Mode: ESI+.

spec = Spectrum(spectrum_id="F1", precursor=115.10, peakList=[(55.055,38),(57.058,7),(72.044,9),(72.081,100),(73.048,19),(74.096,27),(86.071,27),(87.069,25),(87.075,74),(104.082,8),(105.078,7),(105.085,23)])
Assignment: Small ions: 74.096 C4H12N+, 72.081 C4H10N+, 72.044 C3H6NO+, 55.055 C4H7+. No formula scored well. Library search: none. tR 538 s.

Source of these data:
Species: Homo sapiens
MS platform: Q Exactive
Preparation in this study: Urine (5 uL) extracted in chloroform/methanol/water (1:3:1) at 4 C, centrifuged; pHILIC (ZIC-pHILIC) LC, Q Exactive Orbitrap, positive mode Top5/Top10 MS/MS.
Smoking: NonSmoker
Method: pHILIC, Q Exactive, positive mode MS/MS
Clinical group: resistant hypertension patients
Material: urine
Extract: chloroform/methanol/water (1:3:1)
Project: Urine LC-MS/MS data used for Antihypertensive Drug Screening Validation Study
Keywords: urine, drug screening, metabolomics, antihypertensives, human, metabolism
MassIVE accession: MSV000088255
